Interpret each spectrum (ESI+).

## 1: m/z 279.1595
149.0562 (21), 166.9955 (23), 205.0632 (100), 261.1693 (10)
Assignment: Ion formula probably C16H23O4+. Much of the strong signal is not assigned to this ion. Elutes at 11.4 min.

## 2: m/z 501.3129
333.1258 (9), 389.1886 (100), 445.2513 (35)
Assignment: Ion C30H46O4P+, likely [M+H]+ of C30H45O4P; structure open. Elutes at 11.5 min.
Peak formulas, by exact mass: 445.2513 C26H38O4P+ (loss of C4H8) | 389.1886 C22H30O4P+ | 333.1258 C18H22O4P+
Ranked candidates for C30H45O4P [M+H]+: CC1c2cc(C(C)(C)C)cc(C(C)(C)C)c2OP(=O)(O)Oc2c1cc(C(C)(C)C)cc2C(C)(C)C, p=0.22 | Cc1c(C(C)(C)C)cc(C(C)(C)C)c2c1-c1c(C)c(C(C)(C)C)cc(C(C)(C)C)c1OP(=O)(O)O2, p=0.06 | CC(C)(C)c1cc2c(c(C(C)(C)C)c1)OP(=O)(O)Oc1c(cc(C(C)(C)C)cc1C(C)(C)C)CC2, p=0.04 | none of these, p=0.68

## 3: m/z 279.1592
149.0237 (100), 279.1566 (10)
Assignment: Tentatively Dibutyl phthalate, CCCCOC(=O)c1ccccc1C(=O)OCCCC or a related isomer (C16H22O4, [M+H]+). Class: Benzene and substituted derivatives. Elutes at 11.6 min.
Peak formulas, by exact mass: 279.1566 C16H23O4+ precursor | 149.0237 C8H5O3+
Ranked candidates for C16H22O4 [M+H]+: Dibutyl phthalate, CCCCOC(=O)c1ccccc1C(=O)OCCCC, p=0.52 | Diisobutyl phthalate, CC(C)COC(=O)c1ccccc1C(=O)OCC(C)C, p=0.07 | MEHP, CCCCC(CC)COC(=O)c1ccccc1C(=O)O, p=0.05 | none of these, p=0.36

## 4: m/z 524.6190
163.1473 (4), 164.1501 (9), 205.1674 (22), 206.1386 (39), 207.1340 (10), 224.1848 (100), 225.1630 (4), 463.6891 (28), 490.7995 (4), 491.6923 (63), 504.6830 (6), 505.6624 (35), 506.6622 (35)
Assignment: Reads as inorganic or metal-containing ion. This scan alone may not settle the call. Elutes at 11.8 min.

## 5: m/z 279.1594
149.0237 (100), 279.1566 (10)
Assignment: Ion C16H23O4+, likely [M+H]+ of C16H22O4; structure open. Class: Benzene and substituted derivatives. Elutes at 11.8 min.
Peak formulas, by exact mass: 279.1566 C16H23O4+ precursor | 149.0237 C8H5O3+
Ranked candidates for C16H22O4 [M+H]+: Dibutyl phthalate, CCCCOC(=O)c1ccccc1C(=O)OCCCC, p=0.34 | Diisobutyl phthalate, CC(C)COC(=O)c1ccccc1C(=O)OCC(C)C, p=0.08 | Octyl hydrogen phthalate, CCCCCCCCOC(=O)c1ccccc1C(=O)O, p=0.06 | none of these, p=0.52

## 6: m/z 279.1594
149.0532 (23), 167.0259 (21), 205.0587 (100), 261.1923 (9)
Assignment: Ion formula C16H23O4+; adduct and structure open. This scan alone may not settle the call. Much of the strong signal is not assigned to this ion. Elutes at 11.8 min.

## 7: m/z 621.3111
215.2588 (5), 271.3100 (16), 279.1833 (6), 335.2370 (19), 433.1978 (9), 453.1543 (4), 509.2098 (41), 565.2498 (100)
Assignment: Ion C33H51O7P2+, likely [M+H]+ of C33H50O7P2; structure open. Class: Benzene and substituted derivatives. This scan alone may not settle the call. Elutes at 12.0 min.
Peak formulas, by exact mass: 565.2498 C29H43O7P2+ (loss of C4H8) | 335.2370 C24H31O+
Ranked candidates for C33H50O7P2 [M+H]+: CC(C)(C)c1ccc(OP2OCC3(CO2)COP(=O)(Oc2ccc(C(C)(C)C)cc2C(C)(C)C)OC3)c(C(C)(C)C)c1, p=0.29 | CC(C)(C)c1ccc(OP2(=O)OCC3(CO2)COP(=O)(c2ccc(C(C)(C)C)cc2C(C)(C)C)OC3)c(C(C)(C)C)c1 (in silico), p=0.03 | none of these, p=0.68

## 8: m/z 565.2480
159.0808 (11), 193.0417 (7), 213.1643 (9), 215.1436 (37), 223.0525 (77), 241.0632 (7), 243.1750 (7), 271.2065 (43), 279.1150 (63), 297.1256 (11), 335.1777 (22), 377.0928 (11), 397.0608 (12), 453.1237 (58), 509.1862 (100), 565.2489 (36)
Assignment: Ion formula probably C29H43O7P2+. Elutes at 12.0 min.
Peak formulas, by exact mass: 565.2489 C29H43O7P2+ precursor | 509.1862 C25H35O7P2+ (loss of C4H8) | 453.1237 C21H27O7P2+ | 397.0608 C17H19O7P2+ | 377.0928 C15H23O7P2+ | 335.1777 C19H28O3P+ | 297.1256 C15H22O4P+ | 279.1150 C15H20O3P+ | 271.2065 C19H27O+ | 243.1750 C17H23O+ | 241.0632 C11H14O4P+ | 223.0525 C11H12O3P+ | 215.1436 C15H19O+ | 213.1643 C16H21+ | 159.0808 C11H11O+

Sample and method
MS platform: LTQ Velos ETD
Preparation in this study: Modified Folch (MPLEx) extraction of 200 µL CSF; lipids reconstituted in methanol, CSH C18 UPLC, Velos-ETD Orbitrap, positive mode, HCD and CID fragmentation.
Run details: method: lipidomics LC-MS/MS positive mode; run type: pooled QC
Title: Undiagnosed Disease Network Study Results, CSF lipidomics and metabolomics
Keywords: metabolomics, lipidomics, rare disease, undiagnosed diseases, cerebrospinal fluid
